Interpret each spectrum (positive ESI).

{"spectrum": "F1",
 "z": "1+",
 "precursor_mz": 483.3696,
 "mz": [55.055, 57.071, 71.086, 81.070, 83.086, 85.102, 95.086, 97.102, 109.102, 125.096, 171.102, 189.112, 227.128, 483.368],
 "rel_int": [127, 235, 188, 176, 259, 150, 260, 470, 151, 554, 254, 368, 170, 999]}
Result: Low-mass fragments fit 109.102 C8H13+, 97.102 C7H13+, 95.086 C7H11+, 85.102 C6H13+, 83.086 C6H11+, 81.070 C6H9+, 71.086 C5H11+, 57.071 C4H9+. Candidate ion formulas, none certain: C28H51O6+ (score 0.87, explains 100%). The first would be C28H50O6 as [M+H]+. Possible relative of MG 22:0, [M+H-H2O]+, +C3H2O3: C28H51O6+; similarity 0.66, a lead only. Observed at 676 s.

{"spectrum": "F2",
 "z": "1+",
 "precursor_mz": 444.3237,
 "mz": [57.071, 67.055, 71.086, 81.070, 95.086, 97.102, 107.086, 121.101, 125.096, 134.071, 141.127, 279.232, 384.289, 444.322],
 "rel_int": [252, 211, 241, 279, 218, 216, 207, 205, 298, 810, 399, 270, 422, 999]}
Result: Low-mass fragments fit 134.071 C7H8N3+, 107.086 C8H11+, 97.102 C7H13+, 95.086 C7H11+, 81.070 C6H9+, 71.086 C5H11+, 67.055 C5H7+, 57.071 C4H9+. Candidate ion formulas, none certain: C26H42N3O3+ (score 0.53, explains 100%). The first would be C26H41N3O3 as [M+H]+. Observed at 680 s.

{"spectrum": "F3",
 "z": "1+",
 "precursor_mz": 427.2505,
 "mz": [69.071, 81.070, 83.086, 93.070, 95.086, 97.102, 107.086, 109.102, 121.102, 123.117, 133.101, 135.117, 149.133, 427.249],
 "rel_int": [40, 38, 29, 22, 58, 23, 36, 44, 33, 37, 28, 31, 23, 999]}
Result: Ion C21H40NaO5S+, likely [M+Na]+ of C21H40O5S; structure open. Another ion of the same compound would help confirm this. (p = 0.78). Observed at 689 s.

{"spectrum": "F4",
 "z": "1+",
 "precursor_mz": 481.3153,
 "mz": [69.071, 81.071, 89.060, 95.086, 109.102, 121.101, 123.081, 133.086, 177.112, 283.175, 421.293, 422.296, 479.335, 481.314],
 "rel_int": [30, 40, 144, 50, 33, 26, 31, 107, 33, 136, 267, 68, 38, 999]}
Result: Precursor loses C2H4O2 to 421.293. Tentative composition C25H46NaO7+. Another ion of the same compound would help confirm this. (p = 0.68). Observed at 691 s.

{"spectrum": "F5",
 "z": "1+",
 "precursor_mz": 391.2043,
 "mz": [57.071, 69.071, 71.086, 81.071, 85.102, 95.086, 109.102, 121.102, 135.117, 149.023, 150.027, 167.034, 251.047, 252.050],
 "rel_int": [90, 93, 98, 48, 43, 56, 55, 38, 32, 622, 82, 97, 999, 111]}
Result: Likely Isodecyl diphenyl phosphate, CC(C)CCCCCCCOP(=O)(Oc1ccccc1)Oc1ccccc1 (C22H31O4P, [M+H]+). Class: Organic phosphoric acids and derivatives. (p = 0.76). Observed at 693 s.
Possible structures for C22H31O4P [M+H]+ (probability): Isodecyl diphenyl phosphate, CC(C)CCCCCCCOP(=O)(Oc1ccccc1)Oc1ccccc1 (0.76); 3,7-dimethyloctyl diphenyl phosphate, CC(C)CCCC(C)CCOP(=O)(Oc1ccccc1)Oc1ccccc1 (0.05); decyl diphenyl phosphate, CCCCCCCCCCOP(=O)(Oc1ccccc1)Oc1ccccc1 (0.03); other (0.16)

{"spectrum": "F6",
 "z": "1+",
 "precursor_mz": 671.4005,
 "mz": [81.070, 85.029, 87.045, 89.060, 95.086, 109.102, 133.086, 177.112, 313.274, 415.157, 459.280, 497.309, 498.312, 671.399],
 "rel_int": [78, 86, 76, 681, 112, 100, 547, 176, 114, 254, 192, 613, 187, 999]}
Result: Low-mass fragments fit 109.102 C8H13+, 95.086 C7H11+, 89.060 C4H9O2+, 87.045 C4H7O2+, 85.029 C4H5O2+, 81.070 C6H9+. Possible markers: 89.060 (polyethylene glycol unit). Observed at 693 s.

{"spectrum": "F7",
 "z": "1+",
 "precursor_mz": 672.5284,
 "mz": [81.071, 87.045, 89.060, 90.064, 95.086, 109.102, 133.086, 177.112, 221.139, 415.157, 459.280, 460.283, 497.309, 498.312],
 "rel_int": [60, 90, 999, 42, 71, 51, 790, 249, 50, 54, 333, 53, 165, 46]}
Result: Ion C34H74NO11+, likely [M+NH4]+ of C34H70O11; structure open. Class: Organooxygen compounds. (p = 0.89). Observed at 695 s.
Possible structures for C34H70O11 [M+NH4]+ (probability): CCCCCCCCCCCCCCOCCOCCOCCOCCOCCOCCOCCOCCOCCOCCO (0.28); CCCCCCCCCCCCC(C)OCCOCCOCCOCCOCCOCCOCCOCCOCCOCCO (in silico) (0.05); other (0.67)

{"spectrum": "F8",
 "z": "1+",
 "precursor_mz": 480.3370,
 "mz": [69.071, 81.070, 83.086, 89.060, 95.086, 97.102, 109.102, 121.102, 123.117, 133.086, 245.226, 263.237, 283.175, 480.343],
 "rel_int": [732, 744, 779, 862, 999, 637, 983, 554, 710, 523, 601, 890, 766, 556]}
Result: Ion C24H50NO6S+, likely [M+NH4]+ of C24H46O6S; structure open. (p = 0.88). Observed at 695 s.

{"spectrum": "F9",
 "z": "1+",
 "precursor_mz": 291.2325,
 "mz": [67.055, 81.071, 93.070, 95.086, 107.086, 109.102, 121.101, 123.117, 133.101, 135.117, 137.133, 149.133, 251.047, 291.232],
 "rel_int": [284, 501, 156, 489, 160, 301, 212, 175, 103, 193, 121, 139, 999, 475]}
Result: The ion is C19H31O2+. (p = 0.99). Observed at 695 s.

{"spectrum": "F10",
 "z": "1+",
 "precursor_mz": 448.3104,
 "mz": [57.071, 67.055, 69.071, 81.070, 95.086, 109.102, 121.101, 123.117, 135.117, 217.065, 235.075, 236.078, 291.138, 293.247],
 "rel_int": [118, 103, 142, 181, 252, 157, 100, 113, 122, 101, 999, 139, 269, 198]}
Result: Low-mass fragments fit 135.117 C10H15+, 123.117 C9H15+, 109.102 C8H13+, 95.086 C7H11+, 81.070 C6H9+, 69.071 C5H9+, 67.055 C5H7+, 57.071 C4H9+. Observed at 699 s.

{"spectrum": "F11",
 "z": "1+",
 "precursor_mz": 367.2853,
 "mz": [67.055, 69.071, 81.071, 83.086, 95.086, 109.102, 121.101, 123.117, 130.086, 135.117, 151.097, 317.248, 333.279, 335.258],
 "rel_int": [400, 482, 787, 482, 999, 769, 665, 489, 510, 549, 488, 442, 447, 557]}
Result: Precursor loses CH4O to 335.258. Low-mass fragments fit 135.117 C10H15+, 123.117 C9H15+, 109.102 C8H13+, 95.086 C7H11+, 83.086 C6H11+, 81.071 C6H9+, 69.071 C5H9+, 67.055 C5H7+. Observed at 700 s.

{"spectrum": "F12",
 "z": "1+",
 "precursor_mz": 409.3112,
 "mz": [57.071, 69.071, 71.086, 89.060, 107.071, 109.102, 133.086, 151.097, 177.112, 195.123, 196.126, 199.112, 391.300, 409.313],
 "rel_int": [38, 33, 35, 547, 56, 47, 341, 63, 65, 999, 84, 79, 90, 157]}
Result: Low-mass fragments fit 107.071 C4H11O3+, 89.060 C4H9O2+. Possible markers: 89.060 (polyethylene glycol unit). Observed at 701 s.

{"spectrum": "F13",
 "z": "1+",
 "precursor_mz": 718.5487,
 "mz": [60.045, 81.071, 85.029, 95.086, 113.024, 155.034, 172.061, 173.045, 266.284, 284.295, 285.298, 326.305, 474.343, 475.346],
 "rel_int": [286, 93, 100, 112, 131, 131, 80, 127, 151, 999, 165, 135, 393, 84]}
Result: Tentative composition C39H76NO10+. (p = 0.53). Observed at 701 s.

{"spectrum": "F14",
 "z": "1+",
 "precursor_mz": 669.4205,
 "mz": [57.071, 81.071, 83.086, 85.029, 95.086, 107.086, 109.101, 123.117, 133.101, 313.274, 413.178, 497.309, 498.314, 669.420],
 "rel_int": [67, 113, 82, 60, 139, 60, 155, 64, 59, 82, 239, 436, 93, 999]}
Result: Ion C34H62NaO11+, likely [M+Na]+ of C34H62O11; structure open. (p = 0.88). Observed at 701 s.

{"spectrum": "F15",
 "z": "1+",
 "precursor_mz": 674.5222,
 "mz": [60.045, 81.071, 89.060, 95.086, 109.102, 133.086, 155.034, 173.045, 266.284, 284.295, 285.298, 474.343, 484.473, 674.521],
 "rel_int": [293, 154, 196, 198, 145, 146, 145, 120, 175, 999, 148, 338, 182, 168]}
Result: Tentative composition C37H72NO9+. (p = 0.51). Observed at 702 s.

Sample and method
Listed for the study as a whole: Synechococcus, environmental samples
Mass spectrometer: Q Exactive HF-X
Preparation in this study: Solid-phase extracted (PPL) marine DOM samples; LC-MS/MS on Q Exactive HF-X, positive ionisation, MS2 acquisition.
Method: positive mode, MS2, Q Exactive HF-X
Title: DOM Interlab-LCMS 2021 - lab 18
